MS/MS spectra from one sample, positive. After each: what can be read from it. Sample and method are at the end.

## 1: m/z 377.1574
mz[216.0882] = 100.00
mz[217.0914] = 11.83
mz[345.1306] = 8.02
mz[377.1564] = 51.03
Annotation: Likely formula C16H20N6O5 ([M+H]+, ion C16H21N6O5+). tR 4.3 min.
Possible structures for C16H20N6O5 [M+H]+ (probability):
- COC(=O)NC(CCc1c(C)nc2n(C)c3nc[nH]c3c(=O)n12)C(=O)OC: 0.48
- none of these: 0.52
Assigned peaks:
- 345.1306 = C15H17N6O4+
- 377.1564 = C16H21N6O5+ precursor

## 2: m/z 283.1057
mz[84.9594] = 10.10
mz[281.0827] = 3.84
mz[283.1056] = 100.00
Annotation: Best ion formula, uncertain: C14H16N2NaO3+. A better scan would help confirm this. tR 1.8 min.

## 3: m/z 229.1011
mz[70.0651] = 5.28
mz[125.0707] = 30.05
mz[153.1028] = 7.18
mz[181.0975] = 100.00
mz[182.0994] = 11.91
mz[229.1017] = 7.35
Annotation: Tentatively cyclo(methionylpropyl), CSCCC1NC(=O)C2CCCN2C1=O or a related isomer (C10H16N2O2S, [M+H]+). tR 1.8 min.
Possible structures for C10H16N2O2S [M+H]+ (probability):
- cyclo(methionylpropyl), CSCCC1NC(=O)C2CCCN2C1=O: 0.60
- none of these: 0.40
Assigned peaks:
- 70.0651 = C4H8N+
- 125.0707 = C6H9N2O+
- 153.1028 = C8H13N2O+
- 181.0975 = C9H13N2O2+
- 229.1017 = C10H17N2O2S+ precursor

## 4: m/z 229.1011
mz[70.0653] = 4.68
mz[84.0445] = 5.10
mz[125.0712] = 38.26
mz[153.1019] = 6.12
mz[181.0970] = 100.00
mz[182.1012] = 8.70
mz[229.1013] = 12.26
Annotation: Tentatively cyclo(methionylpropyl), CSCCC1NC(=O)C2CCCN2C1=O or a related isomer (C10H16N2O2S, [M+H]+). tR 2.3 min.
Possible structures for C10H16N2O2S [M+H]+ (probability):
- cyclo(methionylpropyl), CSCCC1NC(=O)C2CCCN2C1=O: 0.60
- none of these: 0.40
Assigned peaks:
- 70.0653 = C4H8N+
- 84.0445 = C4H6NO+
- 125.0712 = C6H9N2O+
- 153.1019 = C8H13N2O+
- 181.0970 = C9H13N2O2+
- 229.1013 = C10H17N2O2S+ precursor

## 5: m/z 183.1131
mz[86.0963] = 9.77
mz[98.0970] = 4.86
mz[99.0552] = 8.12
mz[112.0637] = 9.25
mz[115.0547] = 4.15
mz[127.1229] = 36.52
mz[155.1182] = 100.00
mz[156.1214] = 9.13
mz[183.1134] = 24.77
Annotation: Likely formula C9H14N2O2 ([M+H]+, ion C9H15N2O2+). tR 3.4 min.
Possible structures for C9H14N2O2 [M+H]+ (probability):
- Cyclo(dehydroala-Leu), C=C1NC(=O)C(CC(C)C)NC1=O: 0.25
- Brevibactin B, CC=C1NC(=O)C(C(C)C)NC1=O: 0.04
- none of these: 0.71
Assigned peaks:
- 86.0963 = C5H12N+
- 98.0970 = C6H12N+
- 99.0552 = C4H7N2O+
- 127.1229 = C7H15N2+
- 155.1182 = C8H15N2O+
- 183.1134 = C9H15N2O2+ precursor

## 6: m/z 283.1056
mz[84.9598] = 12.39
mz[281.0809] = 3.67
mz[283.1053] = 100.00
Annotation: Best ion formula, uncertain: C14H16N2NaO3+. A better scan would help confirm this. tR 1.8 min.

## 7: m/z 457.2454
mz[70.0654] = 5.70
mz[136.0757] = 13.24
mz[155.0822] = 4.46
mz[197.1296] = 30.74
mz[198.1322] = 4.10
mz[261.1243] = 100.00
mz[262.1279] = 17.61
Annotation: Tentatively Mabetailiamide, CC(C)C1NC(=O)C2CCCN2C(=O)C(Cc2ccc(O)cc2)NC(=O)C2CCCN2C1=O or a related isomer (C24H32N4O5, [M+H]+). Likely class: Carboxylic acids and derivatives. tR 2.0 min.
Possible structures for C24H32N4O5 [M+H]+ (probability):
- Mabetailiamide, CC(C)C1NC(=O)C2CCCN2C(=O)C(Cc2ccc(O)cc2)NC(=O)C2CCCN2C1=O: 0.60
- none of these: 0.40
Assigned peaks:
- 70.0654 = C4H8N+
- 136.0757 = C8H10NO+
- 155.0822 = C7H11N2O2+
- 197.1296 = C10H17N2O2+
- 261.1243 = C14H17N2O3+

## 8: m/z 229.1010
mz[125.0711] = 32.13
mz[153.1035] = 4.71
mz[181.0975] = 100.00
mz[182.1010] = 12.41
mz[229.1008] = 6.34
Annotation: Tentatively cyclo(methionylpropyl), CSCCC1NC(=O)C2CCCN2C1=O or a related isomer (C10H16N2O2S, [M+H]+). tR 2.8 min.
Possible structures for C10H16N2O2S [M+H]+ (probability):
- cyclo(methionylpropyl), CSCCC1NC(=O)C2CCCN2C1=O: 0.60
- none of these: 0.40
Assigned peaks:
- 125.0711 = C6H9N2O+
- 153.1035 = C8H13N2O+
- 181.0975 = C9H13N2O2+
- 229.1008 = C10H17N2O2S+ precursor

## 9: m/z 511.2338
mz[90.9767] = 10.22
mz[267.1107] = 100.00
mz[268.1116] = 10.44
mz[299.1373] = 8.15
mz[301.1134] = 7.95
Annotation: Best ion formula, uncertain: C28H32N4NaO4+. Another ion of the same compound would help confirm this. tR 3.7 min.
Assigned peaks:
- 299.1373 = C15H20N2NaO3+

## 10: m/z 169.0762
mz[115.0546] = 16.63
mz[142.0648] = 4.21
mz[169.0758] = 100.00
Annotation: Tentatively Norharman, c1ccc2c(c1)[nH]c1cnccc12 (C11H8N2, [M+H]+). Likely class: Indoles and derivatives. tR 3.7 min.
Possible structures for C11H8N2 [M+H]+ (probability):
- Norharman, c1ccc2c(c1)[nH]c1cnccc12: 0.54
- 5-Carboline, c1ccc2c(c1)[nH]c1ccncc12: 0.04
- none of these: 0.42
Assigned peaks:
- 115.0546 = C9H7+
- 142.0648 = C10H8N+
- 169.0758 = C11H9N2+ precursor

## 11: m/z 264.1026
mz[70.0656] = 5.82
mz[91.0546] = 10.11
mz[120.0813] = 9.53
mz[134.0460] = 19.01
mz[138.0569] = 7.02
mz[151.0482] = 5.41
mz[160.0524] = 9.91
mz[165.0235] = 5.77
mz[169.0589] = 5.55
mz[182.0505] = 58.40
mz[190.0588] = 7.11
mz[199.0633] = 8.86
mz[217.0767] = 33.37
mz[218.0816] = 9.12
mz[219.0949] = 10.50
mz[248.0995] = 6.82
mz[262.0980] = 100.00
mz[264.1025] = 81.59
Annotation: Small ions: 91.0546 C7H7+, 70.0656 C4H8N+. Formula: undetermined. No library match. tR 4.6 min.

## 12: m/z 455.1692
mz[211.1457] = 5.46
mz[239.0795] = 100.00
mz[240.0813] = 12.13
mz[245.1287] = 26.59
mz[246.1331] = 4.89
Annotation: Best ion formula, uncertain: C24H24N4NaO4+. tR 4.5 min.

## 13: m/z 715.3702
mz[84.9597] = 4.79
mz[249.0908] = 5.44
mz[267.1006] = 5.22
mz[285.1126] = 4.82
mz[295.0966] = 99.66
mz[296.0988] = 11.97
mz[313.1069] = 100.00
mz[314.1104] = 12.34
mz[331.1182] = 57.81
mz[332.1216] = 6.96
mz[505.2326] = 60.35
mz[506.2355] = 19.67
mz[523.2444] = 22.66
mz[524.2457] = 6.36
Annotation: Candidate ion formulas, none certain: C32H60O15P+ (97% of fragment height). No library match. tR 3.7 min.

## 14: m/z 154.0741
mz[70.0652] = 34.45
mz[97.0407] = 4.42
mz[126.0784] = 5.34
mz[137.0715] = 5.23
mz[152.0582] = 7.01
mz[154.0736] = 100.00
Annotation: Best ion formula, uncertain: C5H8N5O+. tR 4.6 min.
Possible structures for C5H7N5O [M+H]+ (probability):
- Hydracarbazine, NNc1ccc(C(N)=O)nn1: 0.11
- none of these: 0.89
Assigned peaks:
- 97.0407 = C4H5N2O+
- 154.0736 = C5H8N5O+ precursor

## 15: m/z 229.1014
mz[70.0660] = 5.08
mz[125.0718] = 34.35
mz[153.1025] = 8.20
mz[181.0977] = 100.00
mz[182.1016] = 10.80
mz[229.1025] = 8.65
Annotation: Tentatively cyclo(methionylpropyl), CSCCC1NC(=O)C2CCCN2C1=O or a related isomer (C10H16N2O2S, [M+H]+). tR 1.1 min.
Possible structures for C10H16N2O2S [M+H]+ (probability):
- cyclo(methionylpropyl), CSCCC1NC(=O)C2CCCN2C1=O: 0.60
- none of these: 0.40
Assigned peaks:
- 70.0660 = C4H8N+
- 125.0718 = C6H9N2O+
- 153.1025 = C8H13N2O+
- 181.0977 = C9H13N2O2+
- 229.1025 = C10H17N2O2S+ precursor

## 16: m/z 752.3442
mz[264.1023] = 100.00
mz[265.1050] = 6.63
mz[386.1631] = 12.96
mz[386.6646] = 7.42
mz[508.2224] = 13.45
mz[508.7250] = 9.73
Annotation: Likely formula C35H51N7O8S ([M+Na]+, ion C35H51N7NaO8S+). Likely class: Carboxylic acids and derivatives. Another ion of the same compound would help confirm this. tR 4.6 min.

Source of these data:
Source: Burkholderia
MS platform: impact
Preparation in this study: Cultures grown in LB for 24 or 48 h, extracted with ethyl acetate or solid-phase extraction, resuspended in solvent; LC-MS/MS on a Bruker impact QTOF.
Extract: ethyl acetate
Strain: Burkholderia multivorans ATCC 17616
Time: 24 h
Medium: LB
Study: Burkholderia trimethoprim LB
Tags: Burkholderia, Trimethoprim
MassIVE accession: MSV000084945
